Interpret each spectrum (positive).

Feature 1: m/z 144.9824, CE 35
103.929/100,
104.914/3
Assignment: Reads as inorganic or metal-containing ion. Confidence 0.65. RT = 49.7 min

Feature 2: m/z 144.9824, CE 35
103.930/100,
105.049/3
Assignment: Reads as inorganic or metal-containing ion. Confidence 0.65. RT = 49.8 min

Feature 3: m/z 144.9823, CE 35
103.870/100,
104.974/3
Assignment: Reads as inorganic or metal-containing ion. Confidence 0.65. RT = 50.0 min

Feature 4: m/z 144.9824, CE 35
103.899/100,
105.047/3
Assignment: Reads as inorganic or metal-containing ion. Confidence 0.65. RT = 50.2 min

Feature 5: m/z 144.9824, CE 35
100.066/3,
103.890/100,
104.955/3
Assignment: Reads as inorganic or metal-containing ion. Confidence 0.65. RT = 50.5 min

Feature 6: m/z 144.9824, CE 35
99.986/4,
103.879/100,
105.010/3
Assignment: Reads as inorganic or metal-containing ion. Confidence 0.65. RT = 50.5 min

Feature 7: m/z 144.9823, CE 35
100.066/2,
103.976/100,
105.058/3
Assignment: Reads as inorganic or metal-containing ion. Confidence 0.65. RT = 50.7 min

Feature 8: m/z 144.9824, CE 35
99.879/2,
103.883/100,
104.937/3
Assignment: Reads as inorganic or metal-containing ion. Confidence 0.65. RT = 51.0 min

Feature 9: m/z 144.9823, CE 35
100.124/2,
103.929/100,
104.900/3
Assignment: Reads as inorganic or metal-containing ion. Confidence 0.65. RT = 51.4 min

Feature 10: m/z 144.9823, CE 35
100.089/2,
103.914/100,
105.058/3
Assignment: Reads as inorganic or metal-containing ion. Confidence 0.65. RT = 51.4 min

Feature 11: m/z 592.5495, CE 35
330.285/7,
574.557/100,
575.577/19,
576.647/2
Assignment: Reads as inorganic or metal-containing ion. Confidence 0.65. RT = 51.8 min

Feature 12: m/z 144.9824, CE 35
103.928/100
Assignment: Reads as inorganic or metal-containing ion. A better scan would help confirm this. Confidence 0.78. RT = 51.9 min

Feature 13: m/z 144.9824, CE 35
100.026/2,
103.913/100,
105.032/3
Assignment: Reads as inorganic or metal-containing ion. Confidence 0.80. RT = 52.0 min

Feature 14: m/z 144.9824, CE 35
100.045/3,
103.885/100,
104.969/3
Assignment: Reads as inorganic or metal-containing ion. Confidence 0.65. RT = 52.1 min

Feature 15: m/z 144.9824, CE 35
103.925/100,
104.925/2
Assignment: Reads as inorganic or metal-containing ion. A better scan would help confirm this. Confidence 0.78. RT = 52.2 min

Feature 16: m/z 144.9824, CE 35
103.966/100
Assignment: Reads as inorganic or metal-containing ion. A better scan would help confirm this. Confidence 0.78. RT = 52.2 min

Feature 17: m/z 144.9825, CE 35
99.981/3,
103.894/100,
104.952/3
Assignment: Reads as inorganic or metal-containing ion. A better scan would help confirm this. Confidence 0.77. RT = 54.2 min

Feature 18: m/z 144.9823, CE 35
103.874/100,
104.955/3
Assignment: Reads as inorganic or metal-containing ion. Confidence 0.65. RT = 54.2 min

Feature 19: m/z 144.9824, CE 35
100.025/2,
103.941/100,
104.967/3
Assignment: Reads as inorganic or metal-containing ion. Confidence 0.65. RT = 54.3 min

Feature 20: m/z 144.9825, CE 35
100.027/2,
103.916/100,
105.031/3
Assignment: Reads as inorganic or metal-containing ion. Confidence 0.80. RT = 54.3 min

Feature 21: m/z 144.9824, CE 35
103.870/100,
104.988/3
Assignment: Reads as inorganic or metal-containing ion. A better scan would help confirm this. Confidence 0.78. RT = 54.4 min

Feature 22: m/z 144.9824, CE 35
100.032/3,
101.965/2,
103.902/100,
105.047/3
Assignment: Reads as inorganic or metal-containing ion. A better scan would help confirm this. Confidence 0.78. RT = 54.4 min

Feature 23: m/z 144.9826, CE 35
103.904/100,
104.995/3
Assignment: Reads as inorganic or metal-containing ion. A better scan would help confirm this. Confidence 0.78. RT = 54.5 min

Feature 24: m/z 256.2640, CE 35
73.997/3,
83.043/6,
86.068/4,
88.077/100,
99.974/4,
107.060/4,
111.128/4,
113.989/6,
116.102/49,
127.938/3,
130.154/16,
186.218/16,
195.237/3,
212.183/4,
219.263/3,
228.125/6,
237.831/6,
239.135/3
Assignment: Tentative composition C16H34NO+. Confidence 0.57. RT = 54.8 min.
Peak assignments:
- 88.077 = C4H10NO+

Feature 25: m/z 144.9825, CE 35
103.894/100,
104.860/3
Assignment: Reads as inorganic or metal-containing ion. Confidence 0.65. RT = 55.1 min

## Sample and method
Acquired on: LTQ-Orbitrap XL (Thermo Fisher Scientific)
Run details: blank injection
Dataset: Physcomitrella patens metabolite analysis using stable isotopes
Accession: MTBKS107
